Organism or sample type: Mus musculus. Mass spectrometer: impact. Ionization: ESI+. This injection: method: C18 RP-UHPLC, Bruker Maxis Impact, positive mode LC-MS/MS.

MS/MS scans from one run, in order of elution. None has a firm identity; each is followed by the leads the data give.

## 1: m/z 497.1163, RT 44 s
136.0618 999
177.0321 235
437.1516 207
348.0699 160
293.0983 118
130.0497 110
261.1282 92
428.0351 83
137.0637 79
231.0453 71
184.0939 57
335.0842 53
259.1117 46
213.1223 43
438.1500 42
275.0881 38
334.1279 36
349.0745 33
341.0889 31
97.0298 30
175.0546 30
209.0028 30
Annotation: Small ions: 136.0618 C5H6N5+, 130.0497 C5H8NO3+. Commonly read as 136.0618 (protonated adenine), though other structures fit.

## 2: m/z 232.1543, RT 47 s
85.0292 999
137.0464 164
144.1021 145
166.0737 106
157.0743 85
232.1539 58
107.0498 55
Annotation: The ion is C11H22NO4+. A better scan would help confirm this.
Assigned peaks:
232.1539: precursor
144.1021: C7H14NO2+ (loss of C4H8O2)
107.0498: C7H7O+
85.0292: C4H5O2+

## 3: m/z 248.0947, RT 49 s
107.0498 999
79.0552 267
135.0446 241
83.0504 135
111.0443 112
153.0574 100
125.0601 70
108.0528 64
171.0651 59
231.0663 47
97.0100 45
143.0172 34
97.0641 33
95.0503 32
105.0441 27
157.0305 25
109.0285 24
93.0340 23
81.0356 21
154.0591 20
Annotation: Best ion formula, uncertain: C10H18NO4S+.
Assigned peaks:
171.0651: C8H11O4+ (loss of C2H7NS)
153.0574: C5H13O3S+ (loss of C5H5NO)
135.0446: C8H7O2+
125.0601: C7H9O2+
111.0443: C6H7O2+
107.0498: C7H7O+
97.0100: C5H5S+
79.0552: C6H7+

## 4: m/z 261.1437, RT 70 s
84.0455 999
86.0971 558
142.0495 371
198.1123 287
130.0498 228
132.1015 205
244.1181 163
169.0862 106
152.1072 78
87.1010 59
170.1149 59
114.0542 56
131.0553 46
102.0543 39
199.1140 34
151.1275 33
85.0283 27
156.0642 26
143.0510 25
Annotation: The ion is C11H21N2O5+. Class: Carboxylic acids and derivatives.
Assigned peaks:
244.1181: C11H18NO5+ (loss of NH3)
198.1123: C10H16NO3+ (loss of CH5NO2)
169.0862: C9H13O3+ (loss of C2H8N2O2)
152.1072: C9H14NO+
142.0495: C6H8NO3+
132.1015: C6H14NO2+
130.0498: C5H8NO3+
114.0542: C5H8NO2+
86.0971: C5H12N+

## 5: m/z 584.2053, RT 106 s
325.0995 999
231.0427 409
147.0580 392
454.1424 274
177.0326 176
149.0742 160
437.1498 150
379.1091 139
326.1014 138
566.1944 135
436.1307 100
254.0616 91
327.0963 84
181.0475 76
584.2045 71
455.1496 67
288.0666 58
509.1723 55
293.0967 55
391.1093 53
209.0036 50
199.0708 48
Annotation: Best ion formula, uncertain: C21H38N5O10S2+.
Assigned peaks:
584.2045: precursor
566.1944: C21H36N5O9S2+ (loss of H2O)
509.1723: C19H33N4O8S2+ (loss of C2H5NO2)
454.1424: C15H28N5O7S2+
327.0963: C9H19N4O7S+
231.0427: C8H11N2O4S+
209.0036: C4H5N2O8+
199.0708: C8H11N2O4+
149.0742: C5H13N2OS+
147.0580: C5H11N2OS+

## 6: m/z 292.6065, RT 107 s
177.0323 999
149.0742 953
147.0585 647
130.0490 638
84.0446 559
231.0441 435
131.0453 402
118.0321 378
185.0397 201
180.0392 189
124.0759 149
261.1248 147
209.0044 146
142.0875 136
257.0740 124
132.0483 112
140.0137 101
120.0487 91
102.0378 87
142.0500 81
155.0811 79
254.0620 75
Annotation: Small ions: 84.0446 C4H6NO+. Commonly read as 84.0446 (glutamate or glutamine fragment), though other structures fit.

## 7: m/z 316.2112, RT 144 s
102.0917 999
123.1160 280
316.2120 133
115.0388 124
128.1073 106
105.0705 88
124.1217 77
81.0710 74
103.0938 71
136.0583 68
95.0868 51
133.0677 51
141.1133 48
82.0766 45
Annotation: C16H30NO5+; most likely C16H29NO5 as [M+H]+. No structure assigned.
Assigned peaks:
316.2120: precursor
128.1073: C7H14NO+
123.1160: C9H15+
115.0388: C5H7O3+
105.0705: C8H9+
102.0917: C5H12NO+
Structure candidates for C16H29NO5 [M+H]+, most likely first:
COC(=O)CCC(=O)OCCN1C(C)(C)CC(O)CC1(C)C 11%
CC1(C)CC(OC(=O)CCCC(=O)O)CC(C)(C)N1CCO (in silico) 3%
COC(=O)CCC(=O)OC1CC(C)(C)N(CCO)C(C)(C)C1 (in silico) 3%
none of these 83%

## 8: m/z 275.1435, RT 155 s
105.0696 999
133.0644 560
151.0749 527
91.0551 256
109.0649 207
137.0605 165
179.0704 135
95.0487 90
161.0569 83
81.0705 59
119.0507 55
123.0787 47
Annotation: Small ions: 109.0649 C7H9O+, 105.0696 C8H9+, 81.0705 C6H9+.

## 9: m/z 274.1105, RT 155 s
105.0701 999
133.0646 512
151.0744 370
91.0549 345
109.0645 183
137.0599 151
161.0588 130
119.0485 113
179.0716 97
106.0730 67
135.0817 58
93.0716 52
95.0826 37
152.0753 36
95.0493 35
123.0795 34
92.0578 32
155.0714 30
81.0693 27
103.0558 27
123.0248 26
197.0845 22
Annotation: Best ion formula, uncertain: C12H20NO4S+. A better scan would help confirm this.
Assigned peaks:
161.0588: C10H9O2+
151.0744: C9H11O2+
137.0599: C8H9O2+
133.0646: C9H9O+
119.0485: C8H7O+
109.0645: C7H9O+
105.0701: C8H9+
91.0549: C7H7+

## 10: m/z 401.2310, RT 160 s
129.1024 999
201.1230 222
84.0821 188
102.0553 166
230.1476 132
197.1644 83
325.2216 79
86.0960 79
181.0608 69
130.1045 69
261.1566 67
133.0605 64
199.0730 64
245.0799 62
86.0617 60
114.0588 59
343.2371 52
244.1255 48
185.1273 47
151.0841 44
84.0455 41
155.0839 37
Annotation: Small ions: 129.1024 C6H13N2O+, 102.0553 C4H8NO2+, 86.0960 C5H12N+.

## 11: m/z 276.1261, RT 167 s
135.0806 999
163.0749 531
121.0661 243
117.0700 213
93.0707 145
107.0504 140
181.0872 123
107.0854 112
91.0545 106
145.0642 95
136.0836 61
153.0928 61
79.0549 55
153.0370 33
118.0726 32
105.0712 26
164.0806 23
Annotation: Best ion formula, uncertain: C12H22NO4S+.
Assigned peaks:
163.0749: C10H11O2+
145.0642: C10H9O+
135.0806: C9H11O+
117.0700: C9H9+
107.0854: C8H11+
93.0707: C7H9+
91.0545: C7H7+
79.0549: C6H7+

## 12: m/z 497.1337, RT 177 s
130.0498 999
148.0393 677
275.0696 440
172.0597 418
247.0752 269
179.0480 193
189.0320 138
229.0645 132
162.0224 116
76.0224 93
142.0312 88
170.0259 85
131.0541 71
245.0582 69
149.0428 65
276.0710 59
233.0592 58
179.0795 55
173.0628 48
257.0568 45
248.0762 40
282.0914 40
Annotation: C20H25N4O9S+; most likely C20H24N4O9S as [M+H]+. No structure assigned. Class: Carboxylic acids and derivatives.
Assigned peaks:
172.0597: C7H10NO4+
162.0224: C5H8NO3S+
148.0393: C8H6NO2+
142.0312: C6H8NOS+
130.0498: C5H8NO3+
76.0224: C2H6NS+
Structure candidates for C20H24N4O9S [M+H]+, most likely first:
CC(=O)NC(CCC(=O)NC(CSC(=O)c1ccccc1NC=O)C(=O)NCC(=O)O)C(=O)O (in silico) 10%
none of these 90%

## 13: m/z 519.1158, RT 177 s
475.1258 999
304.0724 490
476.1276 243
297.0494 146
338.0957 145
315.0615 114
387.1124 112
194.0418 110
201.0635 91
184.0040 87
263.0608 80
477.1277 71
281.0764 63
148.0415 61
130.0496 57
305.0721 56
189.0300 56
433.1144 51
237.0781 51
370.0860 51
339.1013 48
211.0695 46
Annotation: C20H24N4NaO9S+; most likely C20H24N4O9S as [M+Na]+. No structure assigned. Class: Carboxylic acids and derivatives. Another ion of the same compound would help confirm this.
Assigned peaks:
475.1258: C19H24N4NaO7S+ (loss of CO2)
433.1144: C17H22N4NaO6S+ (loss of C3H2O3)
211.0695: C7H12N2NaO4+
201.0635: C9H10N2NaO2+
194.0418: C7H9NNaO4+
184.0040: C5H7NNaO3S+
130.0496: C5H8NO3+

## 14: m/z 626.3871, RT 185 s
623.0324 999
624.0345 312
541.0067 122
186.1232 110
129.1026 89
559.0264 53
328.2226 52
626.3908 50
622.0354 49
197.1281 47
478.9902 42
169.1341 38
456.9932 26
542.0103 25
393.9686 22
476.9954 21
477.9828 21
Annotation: Best ion formula, uncertain: C29H52N7O8+. A better scan would help confirm this. Much of the strong signal is not assigned to this ion.

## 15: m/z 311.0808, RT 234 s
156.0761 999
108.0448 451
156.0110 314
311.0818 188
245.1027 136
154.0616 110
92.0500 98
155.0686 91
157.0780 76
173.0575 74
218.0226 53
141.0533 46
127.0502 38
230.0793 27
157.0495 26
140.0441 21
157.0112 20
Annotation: Likely Sulfadimethoxine, COc1cc(NS(=O)(=O)c2ccc(N)cc2)nc(OC)n1 (C12H14N4O4S, [M+H]+).
Assigned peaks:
311.0818: precursor
245.1027: C12H13N4O2+ (loss of H2O2S)
218.0226: C6H8N3O4S+ (*S(=O)(=O)Nc1cc(OC)nc(OC)n1)
156.0761: C6H10N3O2+ (*Nc1cc(OC)nc(OC)n1)
156.0110: C6H6NO2S+ (*S(=O)(=O)c1ccc(N)cc1)
154.0616: C6H8N3O2+ (*Nc1cc(OC)nc(OC)n1)
108.0448: C6H6NO+
92.0500: C6H6N+ (*c1ccc(N)cc1)
Structure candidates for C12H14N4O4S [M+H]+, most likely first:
Sulfadimethoxine, COc1cc(NS(=O)(=O)c2ccc(N)cc2)nc(OC)n1 78%
sulphamoprine, COc1cc(OC)nc(NS(=O)(=O)c2ccc(N)cc2)n1 9%
Sulfadoxine, COc1ncnc(NS(=O)(=O)c2ccc(N)cc2)c1OC 5%
none of these 8%
